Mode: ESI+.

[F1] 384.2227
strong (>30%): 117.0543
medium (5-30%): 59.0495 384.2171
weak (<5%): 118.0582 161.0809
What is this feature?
[M+NH4]+ of C16H30O9; best candidate, uncertain: CCOC(=O)CCOCCOCCOCCOCCOCC(=O)OC. Confidence 0.66. Retention time: 6.7 min.
Peaks:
- 59.0495 = C3H7O+
- 117.0543 = C5H9O3+
- 161.0809 = C7H13O4+
Chance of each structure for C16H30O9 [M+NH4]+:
- CCOC(=O)CCOCCOCCOCCOCCOCC(=O)OC (0.66)
- none of these (0.34)

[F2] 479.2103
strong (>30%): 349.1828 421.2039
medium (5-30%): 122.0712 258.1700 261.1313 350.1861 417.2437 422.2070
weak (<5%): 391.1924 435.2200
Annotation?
[M+Na]+ of C19H36O12; best candidate, uncertain: COC(=O)COCCOCCOCCOCCOCCOCCOCCOCC(=O)O. Confidence 0.60. Retention time: 7.1 min.
Peaks:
- 261.1313 = C10H22NaO6+
- 349.1828 = C14H30NaO8+
- 391.1924 = C16H32NaO9+
- 421.2039 = C17H34NaO10+
- 435.2200 = C18H36NaO10+
Chance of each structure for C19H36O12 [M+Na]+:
- COC(=O)COCCOCCOCCOCCOCCOCCOCCOCC(=O)O (0.60)
- none of these (0.40)

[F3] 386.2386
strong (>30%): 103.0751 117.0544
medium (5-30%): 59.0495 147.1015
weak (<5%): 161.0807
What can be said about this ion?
[M+NH4]+ of C16H32O9; best candidate, uncertain: COCCOCCOCCOCCOCCOCCOCC(=O)OC. Likely class: Carboxylic acids and derivatives. Confidence 0.68. Retention time: 7.2 min.
Peaks:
- 59.0495 = C3H7O+
- 103.0751 = C5H11O2+
- 117.0544 = C5H9O3+
- 147.1015 = C7H15O3+
- 161.0807 = C7H13O4+
Chance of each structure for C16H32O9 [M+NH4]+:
- COCCOCCOCCOCCOCCOCCOCC(=O)OC (0.68)
- COCCOCCOCCOCCOCCOCCOCCC(=O)O (0.03)
- none of these (0.29)

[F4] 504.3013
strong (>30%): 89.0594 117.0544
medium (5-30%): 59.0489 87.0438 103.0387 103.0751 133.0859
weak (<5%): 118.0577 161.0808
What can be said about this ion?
Likely COC(=O)COCCOCCOCCOCCOCCOCCOCCOCCOCCO (C21H42O12, [M+NH4]+). Confidence 0.78. Retention time: 7.2 min.
Peaks:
- 59.0489 = C3H7O+
- 87.0438 = C4H7O2+
- 89.0594 = C4H9O2+
- 103.0387 = C4H7O3+
- 103.0751 = C5H11O2+
- 117.0544 = C5H9O3+
- 133.0859 = C6H13O3+
- 161.0808 = C7H13O4+
Chance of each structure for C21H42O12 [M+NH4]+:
- COC(=O)COCCOCCOCCOCCOCCOCCOCCOCCOCCO (0.78)
- none of these (0.22)

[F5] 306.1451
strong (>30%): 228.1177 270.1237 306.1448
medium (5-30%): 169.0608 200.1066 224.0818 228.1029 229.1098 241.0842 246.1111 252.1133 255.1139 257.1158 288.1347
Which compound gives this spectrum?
Best ion formula, uncertain: C15H20N3O4+. Confidence 0.66. Retention time: 7.6 min.
Peaks:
- 169.0608 = C7H9N2O3+
- 200.1066 = C13H14NO+
- 224.0818 = C13H10N3O+
- 229.1098 = C14H15NO2+•
- 241.0842 = C13H11N3O2+•
- 252.1133 = C15H14N3O+
- 257.1158 = C14H15N3O2+•
- 270.1237 = C15H16N3O2+
- 288.1347 = C15H18N3O3+
- 306.1448 = C15H20N3O4+ (precursor)

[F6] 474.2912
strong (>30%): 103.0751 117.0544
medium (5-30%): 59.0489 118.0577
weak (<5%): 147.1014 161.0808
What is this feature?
[M+NH4]+ of C20H40O11; best candidate, uncertain: COCCOCCOCCOCCOCCOCCOCCOCCOCC(=O)OC. Likely class: Carboxylic acids and derivatives. Confidence 0.68. Retention time: 8.2 min.
Peaks:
- 59.0489 = C3H7O+
- 103.0751 = C5H11O2+
- 117.0544 = C5H9O3+
- 147.1014 = C7H15O3+
- 161.0808 = C7H13O4+
Chance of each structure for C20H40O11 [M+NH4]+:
- COCCOCCOCCOCCOCCOCCOCCOCCOCC(=O)OC (0.68)
- COCCOCCOCCOCCOCCOCCOCCOCCOCCC(=O)O (0.05)
- none of these (0.27)

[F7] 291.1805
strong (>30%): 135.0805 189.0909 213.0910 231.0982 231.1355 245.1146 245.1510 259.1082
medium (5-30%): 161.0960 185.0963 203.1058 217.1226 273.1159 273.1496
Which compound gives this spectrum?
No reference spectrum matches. Formula: undetermined. Retention time: 8.6 min.

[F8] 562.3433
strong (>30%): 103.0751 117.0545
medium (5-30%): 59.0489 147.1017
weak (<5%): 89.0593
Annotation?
[M+NH4]+ of C24H48O13; best candidate, uncertain: COCCOCCOCCOCCOCCOCCOCCOCCOCCOCCOCC(=O)OC. Confidence 0.52. Retention time: 8.9 min.
Peaks:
- 59.0489 = C3H7O+
- 89.0593 = C4H9O2+
- 103.0751 = C5H11O2+
- 117.0545 = C5H9O3+
- 147.1017 = C7H15O3+
Chance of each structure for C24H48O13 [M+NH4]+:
- COCCOCCOCCOCCOCCOCCOCCOCCOCCOCCOCC(=O)OC (0.52)
- COCCOCCOCCOCCOCCOCCOCCOCCOCCOCCOCCC(=O)O (0.17)
- none of these (0.31)

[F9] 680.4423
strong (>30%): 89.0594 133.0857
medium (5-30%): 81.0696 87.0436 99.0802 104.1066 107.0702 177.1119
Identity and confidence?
Likely formula C30H62O15 ([M+NH4]+, ion C30H66NO15+). Confidence 0.86. Retention time: 9.1 min.
Peaks:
- 81.0696 = C6H9+
- 87.0436 = C4H7O2+
- 89.0594 = C4H9O2+
- 99.0802 = C6H11O+
- 107.0702 = C4H11O3+
- 133.0857 = C6H13O3+
- 177.1119 = C8H17O4+
Chance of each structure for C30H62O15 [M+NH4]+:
- CCOCCOCCOCCOCCOCCOCCOCCOCCOCCOCCOCCOCCOCCOCCO (0.43)
- OCCOCCOCCOCCOCCOCCOCCCCOCCOCCOCCOCCOCCOCCOCCO (0.17)
- none of these (0.40)

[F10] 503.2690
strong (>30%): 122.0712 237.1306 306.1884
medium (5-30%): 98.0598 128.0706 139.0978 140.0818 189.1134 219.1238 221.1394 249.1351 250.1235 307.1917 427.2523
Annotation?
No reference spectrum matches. Formula candidates: C26H39N4O4S+ (score 0.28, explains 97%). Fragments with one fitting formula: 140.0818 C6H10N3O+, 139.0978 C6H11N4+, 128.0706 C6H10NO2+, 122.0712 C6H8N3+, 98.0598 C5H8NO+. Retention time: 9.2 min.

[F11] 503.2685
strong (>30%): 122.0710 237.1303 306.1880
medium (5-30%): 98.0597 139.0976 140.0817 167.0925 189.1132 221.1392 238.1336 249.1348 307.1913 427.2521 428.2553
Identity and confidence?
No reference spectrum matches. Formula candidates: C26H39N4O4S+ (score 0.21, explains 93%). Fragments with one fitting formula: 167.0925 C7H11N4O+, 140.0817 C6H10N3O+, 139.0976 C6H11N4+, 122.0710 C6H8N3+, 98.0597 C5H8NO+. Retention time: 9.3 min.

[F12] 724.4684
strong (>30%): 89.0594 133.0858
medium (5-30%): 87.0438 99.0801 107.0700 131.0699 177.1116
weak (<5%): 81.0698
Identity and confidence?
Best ion formula, uncertain: C32H70NO16+. Confidence 0.59. Retention time: 9.3 min.
Peaks:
- 81.0698 = C6H9+
- 87.0438 = C4H7O2+
- 89.0594 = C4H9O2+
- 99.0801 = C6H11O+
- 107.0700 = C4H11O3+
- 131.0699 = C6H11O3+
- 133.0858 = C6H13O3+
- 177.1116 = C8H17O4+
Chance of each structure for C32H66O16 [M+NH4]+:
- OCCOCCOCCOCCOCCOCCOCCOCCCCOCCOCCOCCOCCOCCOCCOCCO (in silico) (0.11)
- CCOCCOCCOCCOCCOCCOCCOCCOCCOCCOCCOCCOCCOCCOCCOCCO (0.04)
- none of these (0.85)

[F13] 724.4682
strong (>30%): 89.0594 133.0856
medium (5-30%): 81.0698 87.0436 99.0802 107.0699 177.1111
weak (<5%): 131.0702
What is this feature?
Best ion formula, uncertain: C32H70NO16+. Confidence 0.59. Retention time: 9.3 min.
Peaks:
- 81.0698 = C6H9+
- 87.0436 = C4H7O2+
- 89.0594 = C4H9O2+
- 99.0802 = C6H11O+
- 107.0699 = C4H11O3+
- 131.0702 = C6H11O3+
- 133.0856 = C6H13O3+
- 177.1111 = C8H17O4+
Chance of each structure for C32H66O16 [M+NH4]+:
- OCCOCCOCCOCCOCCOCCOCCOCCCCOCCOCCOCCOCCOCCOCCOCCO (in silico) (0.11)
- CCOCCOCCOCCOCCOCCOCCOCCOCCOCCOCCOCCOCCOCCOCCOCCO (0.04)
- none of these (0.85)

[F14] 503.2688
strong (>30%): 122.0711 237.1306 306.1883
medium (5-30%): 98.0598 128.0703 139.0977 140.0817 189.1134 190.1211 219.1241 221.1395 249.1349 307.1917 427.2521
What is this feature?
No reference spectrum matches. Formula candidates: C26H39N4O4S+ (score 0.29, explains 100%). Fragments with one fitting formula: 140.0817 C6H10N3O+, 139.0977 C6H11N4+, 128.0703 C6H10NO2+, 122.0711 C6H8N3+, 98.0598 C5H8NO+. Retention time: 9.4 min.

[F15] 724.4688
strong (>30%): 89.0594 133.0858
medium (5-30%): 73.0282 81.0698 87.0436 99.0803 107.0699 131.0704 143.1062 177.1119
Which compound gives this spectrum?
Best ion formula, uncertain: C32H70NO16+. Confidence 0.59. Retention time: 9.5 min.
Peaks:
- 73.0282 = C3H5O2+
- 81.0698 = C6H9+
- 87.0436 = C4H7O2+
- 89.0594 = C4H9O2+
- 99.0803 = C6H11O+
- 107.0699 = C4H11O3+
- 131.0704 = C6H11O3+
- 133.0858 = C6H13O3+
- 143.1062 = C8H15O2+
- 177.1119 = C8H17O4+
Chance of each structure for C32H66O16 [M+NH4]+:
- OCCOCCOCCOCCOCCOCCOCCOCCCCOCCOCCOCCOCCOCCOCCOCCO (in silico) (0.11)
- CCOCCOCCOCCOCCOCCOCCOCCOCCOCCOCCOCCOCCOCCOCCOCCO (0.04)
- none of these (0.85)

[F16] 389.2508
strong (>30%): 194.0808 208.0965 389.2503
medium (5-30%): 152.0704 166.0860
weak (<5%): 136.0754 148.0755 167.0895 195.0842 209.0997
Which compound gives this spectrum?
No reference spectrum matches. Formula: undetermined. Fragments with one fitting formula: 166.0860 C9H12NO2+, 152.0704 C8H10NO2+. Retention time: 10.0 min.

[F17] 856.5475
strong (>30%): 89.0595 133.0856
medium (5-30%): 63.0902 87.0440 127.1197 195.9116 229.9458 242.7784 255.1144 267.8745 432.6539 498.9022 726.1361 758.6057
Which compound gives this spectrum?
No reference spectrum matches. Formula: undetermined. Fragments with one fitting formula: 133.0856 C6H13O3+, 89.0595 C4H9O2+, 87.0440 C4H7O2+. Retention time: 10.1 min.

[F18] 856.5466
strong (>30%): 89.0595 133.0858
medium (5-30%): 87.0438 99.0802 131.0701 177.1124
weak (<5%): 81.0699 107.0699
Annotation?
Best ion formula, uncertain: C38H82NO19+. Likely class: Organooxygen compounds. Confidence 0.66. Retention time: 10.2 min.
Peaks:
- 81.0699 = C6H9+
- 87.0438 = C4H7O2+
- 89.0595 = C4H9O2+
- 99.0802 = C6H11O+
- 107.0699 = C4H11O3+
- 131.0701 = C6H11O3+
- 133.0858 = C6H13O3+
- 177.1124 = C8H17O4+
Chance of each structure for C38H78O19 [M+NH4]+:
- CCC(CO)(COCCOCCOCCOCCOCCOCCOCCOCCO)COCCOCCOCCOCCOCCOCCOCCOCCO (in silico) (0.08)
- OCCOCCOCCOCCOCCOCCOCCOCCOCCCCOCCOCCOCCOCCOCCOCCOCCOCCOCCO (0.04)
- none of these (0.88)

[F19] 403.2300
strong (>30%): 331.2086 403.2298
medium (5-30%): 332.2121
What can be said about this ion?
Likely formula C18H36O8 ([M+Na]+, ion C18H36NaO8+). Confidence 0.85. Retention time: 10.2 min.
Peaks:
- 331.2086 = C15H32NaO6+
- 403.2298 = C18H36NaO8+ (precursor)
Chance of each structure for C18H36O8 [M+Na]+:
- CC(O)COC(C)COC(C)COC(C)COC(C)COCCC(=O)O (0.30)
- CCC(C)COCCOCCOCCOCCOCCOCCC(=O)O (0.12)
- CC(O)COC(C)COC(C)COC(C)COC(C)COC(C)C(=O)O (in silico) (0.03)
- none of these (0.55)

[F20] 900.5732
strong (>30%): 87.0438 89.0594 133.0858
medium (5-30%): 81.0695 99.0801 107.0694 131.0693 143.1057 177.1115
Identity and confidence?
Best ion formula, uncertain: C40H86NO20+. Confidence 0.51. Retention time: 10.2 min.
Peaks:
- 81.0695 = C6H9+
- 87.0438 = C4H7O2+
- 89.0594 = C4H9O2+
- 99.0801 = C6H11O+
- 107.0694 = C4H11O3+
- 131.0693 = C6H11O3+
- 133.0858 = C6H13O3+
- 143.1057 = C8H15O2+
- 177.1115 = C8H17O4+

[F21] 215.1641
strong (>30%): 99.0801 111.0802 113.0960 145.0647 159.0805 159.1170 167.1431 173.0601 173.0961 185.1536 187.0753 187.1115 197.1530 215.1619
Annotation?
Likely formula C12H22O3 ([M+H]+, ion C12H23O3+). Confidence 0.89. Retention time: 10.2 min.
Peaks:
- 99.0801 = C6H11O+
- 111.0802 = C7H11O+
- 113.0960 = C7H13O+
- 167.1431 = C11H19O+
- 185.1536 = C11H21O2+
- 197.1530 = C12H21O2+
- 215.1619 = C12H23O3+ (precursor)

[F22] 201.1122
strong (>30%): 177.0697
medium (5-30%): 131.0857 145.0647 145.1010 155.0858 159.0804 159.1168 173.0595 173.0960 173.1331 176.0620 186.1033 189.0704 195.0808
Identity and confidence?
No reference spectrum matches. Formula: undetermined. Retention time: 10.4 min.

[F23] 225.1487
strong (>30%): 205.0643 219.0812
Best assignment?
Best ion formula, uncertain: C13H21O3+. This scan alone may not settle the call. Retention time: 10.4 min.

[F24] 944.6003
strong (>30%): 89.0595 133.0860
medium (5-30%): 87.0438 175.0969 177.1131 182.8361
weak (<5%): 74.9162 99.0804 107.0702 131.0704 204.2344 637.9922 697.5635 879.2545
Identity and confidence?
Best ion formula, uncertain: C42H90NO21+. Confidence 0.61. Retention time: 10.4 min.
Peaks:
- 87.0438 = C4H7O2+
- 89.0595 = C4H9O2+
- 99.0804 = C6H11O+
- 107.0702 = C4H11O3+
- 131.0704 = C6H11O3+
- 133.0860 = C6H13O3+
- 175.0969 = C8H15O4+

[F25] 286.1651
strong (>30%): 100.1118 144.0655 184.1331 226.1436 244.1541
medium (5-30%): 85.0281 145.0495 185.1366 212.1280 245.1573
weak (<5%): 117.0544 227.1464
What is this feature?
Likely formula C14H23NO5 ([M+H]+, ion C14H24NO5+). Confidence 0.86. Retention time: 10.4 min.
Peaks:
- 85.0281 = C4H5O2+
- 100.1118 = C6H14N+
- 117.0544 = C5H9O3+
- 144.0655 = C6H10NO3+
- 145.0495 = C6H9O4+
- 184.1331 = C10H18NO2+
- 212.1280 = C11H18NO3+
- 226.1436 = C12H20NO3+
- 244.1541 = C12H22NO4+

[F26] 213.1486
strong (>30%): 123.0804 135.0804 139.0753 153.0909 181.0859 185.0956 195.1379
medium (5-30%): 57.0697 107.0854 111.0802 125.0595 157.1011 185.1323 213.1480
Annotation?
Ion formula C12H21O3+; adduct and structure open. Confidence 0.99. Retention time: 10.5 min.
Peaks:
- 57.0697 = C4H9+
- 107.0854 = C8H11+
- 111.0802 = C7H11O+
- 123.0804 = C8H11O+
- 125.0595 = C7H9O2+
- 135.0804 = C9H11O+
- 139.0753 = C8H11O2+
- 153.0909 = C9H13O2+
- 195.1379 = C12H19O2+
- 213.1480 = C12H21O3+ (precursor)
Chance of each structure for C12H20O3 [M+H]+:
- 5-hexyl-4-hydroxy-3,5-dimethylfuran-2-one, CCCCCCC1(C)OC(=O)C(C)=C1O (0.15)
- Dihydrojasmonic Acid, CCCCCC1C(=O)CCC1CC(=O)O (0.12)
- 5,9-dimethyl-10,11,13-trioxatricyclo[7.2.2.01,6]tridecane, CC1CCCC23COC(C)(CCC12)OO3 (0.03)
- none of these (0.70)

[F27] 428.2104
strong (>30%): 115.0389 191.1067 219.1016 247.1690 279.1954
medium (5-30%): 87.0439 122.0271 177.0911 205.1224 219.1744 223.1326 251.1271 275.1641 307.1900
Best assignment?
Best ion formula, uncertain: C21H34NO6S+. Confidence 0.77. Retention time: 10.9 min.
Peaks:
- 87.0439 = C4H7O2+
- 115.0389 = C5H7O3+
- 122.0271 = C3H8NO2S+
- 177.0911 = C11H13O2+
- 191.1067 = C12H15O2+
- 205.1224 = C13H17O2+
- 219.1016 = C13H15O3+
- 219.1744 = C15H23O+
- 223.1326 = C13H19O3+
- 247.1690 = C16H23O2+
- 251.1271 = C14H19O4+
- 275.1641 = C17H23O3+
- 279.1954 = C17H27O3+
- 307.1900 = C18H27O4+

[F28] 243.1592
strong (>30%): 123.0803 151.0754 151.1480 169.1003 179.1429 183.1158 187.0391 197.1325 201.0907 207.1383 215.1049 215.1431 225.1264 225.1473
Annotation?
Likely formula C13H22O4 ([M+H]+, ion C13H23O4+). Retention time: 10.9 min.

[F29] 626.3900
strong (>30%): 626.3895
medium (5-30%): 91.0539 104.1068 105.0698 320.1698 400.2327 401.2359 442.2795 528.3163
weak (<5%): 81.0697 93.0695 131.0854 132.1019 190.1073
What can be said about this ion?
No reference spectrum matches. Formula candidates: C33H56NO10+ (score 0.82, explains 91%). Under C33H56NO10+: fragments: 528.3163 C27H46NO9+, 442.2795 C23H40NO7+, 400.2327 C20H34NO7+, 320.1698 C14H26NO7+, 190.1073 C8H16NO4+, 131.0854 C10H11+, 105.0698 C8H9+, 93.0695 C7H9+, 91.0539 C7H7+, 81.0697 C6H9+. Retention time: 11.0 min.

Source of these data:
Source: Ostreopsis
MS platform: LTQ Orbitrap Elite
Extract: PPL solid phase extraction at pH 2
Material: culture supernatant
Title: Non-targted LC-MS/MS of Ostreopsis exometabolome from culture PPL extracts and PLTX standard
Accession: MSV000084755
